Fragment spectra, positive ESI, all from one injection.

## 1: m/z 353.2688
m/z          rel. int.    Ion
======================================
55.055       47.1         C4H7+
67.055       71.8         C5H7+
69.071       77.6         C5H9+
81.071       80.9         C6H9+
83.086       41.6         C6H11+
93.070       52.0         C7H9+
95.086       59.1         C7H11+
153.128      44.4         C10H17O+
279.232      47.3         C18H31O2+ (loss of C3H6O2)
353.269      100.0        C21H37O4+ precursor
Call: A weak lead: MG 18:2;O, C21H38O5, [M+H-H2O]+. CE 27.5.

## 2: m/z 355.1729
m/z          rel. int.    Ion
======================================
81.071       1.3          C6H9+
105.070      1.8          C8H9+
106.073      1.3
134.104      1.2
162.100      1.2
167.071      1.4          C9H11O3+ (loss of C7H17NaO4)
175.075      2.8          C11H11O2+ (loss of C5H17NaO5)
296.059      1.2
337.150      1.2
355.173      100.0        C16H28NaO7+ precursor
Call: Tentative composition C16H28NaO7+. This spectrum alone may not be enough to confirm it. CE 27.5.

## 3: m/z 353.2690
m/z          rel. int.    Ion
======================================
67.055       85.9         C5H7+
79.055       55.5         C6H7+
81.071       100.0        C6H9+
93.070       58.9         C7H9+
95.086       83.2         C7H11+
107.086      43.8         C8H11+
109.102      32.0         C8H13+
121.101      36.8         C9H13+
243.211      34.7         C18H27+ (loss of C3H10O4)
261.221      87.1         C18H29O+ (loss of C3H8O3)
Call: A weak lead: MG 18:3, C21H36O4, [M+H]+. CE 27.5.

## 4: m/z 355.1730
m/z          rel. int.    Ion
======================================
105.070      20.0         C8H9+
106.074      15.3
133.101      11.2         C10H13+
134.105      11.5
162.100      7.6
163.111      5.6          C11H15O+ (loss of C5H13NaO6)
164.115      8.4
179.107      9.2          C11H15O2+ (loss of C5H13NaO5)
180.110      15.4
355.173      100.0        C16H28NaO7+ precursor
Call: Tentative composition C16H28NaO7+. This spectrum alone may not be enough to confirm it. CE 27.5.

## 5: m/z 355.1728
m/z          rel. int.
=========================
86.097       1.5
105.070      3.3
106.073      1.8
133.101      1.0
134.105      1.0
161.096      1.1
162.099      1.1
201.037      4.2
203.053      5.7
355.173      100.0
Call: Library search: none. No formula scored well. By mass alone: 133.101 C10H13+, 105.070 C8H9+, 86.097 C5H12N+. CE 27.5.

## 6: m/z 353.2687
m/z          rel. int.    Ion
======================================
67.055       100.0        C5H7+
79.055       50.0         C6H7+
81.071       95.4         C6H9+
91.055       30.0         C7H7+
93.070       76.6         C7H9+
95.086       78.6         C7H11+
107.086      37.3         C8H11+
109.101      29.8         C8H13+
121.101      38.7         C9H13+
261.221      90.0         C18H29O+ (loss of C3H8O3)
Call: A weak lead: MG 18:3, C21H36O4, [M+H]+. CE 27.5.

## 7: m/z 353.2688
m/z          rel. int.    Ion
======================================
67.055       95.2         C5H7+
79.055       47.7         C6H7+
81.071       100.0        C6H9+
93.070       64.3         C7H9+
95.086       81.6         C7H11+
107.086      38.8         C8H11+
109.102      27.8         C8H13+
121.101      33.7         C9H13+
243.211      28.7         C18H27+ (loss of C3H10O4)
261.221      83.2         C18H29O+ (loss of C3H8O3)
Call: A weak lead: MG 18:3, C21H36O4, [M+H]+. CE 27.5.

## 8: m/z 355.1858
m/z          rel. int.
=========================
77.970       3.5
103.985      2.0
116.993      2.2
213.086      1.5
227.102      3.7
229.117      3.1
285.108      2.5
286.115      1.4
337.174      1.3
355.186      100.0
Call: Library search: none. No formula scored well. Precursor loses H2O to 337.174. CE 27.5.

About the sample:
Source given for the study: Sagittaria trifolia
Acquired on: Q Exactive
Data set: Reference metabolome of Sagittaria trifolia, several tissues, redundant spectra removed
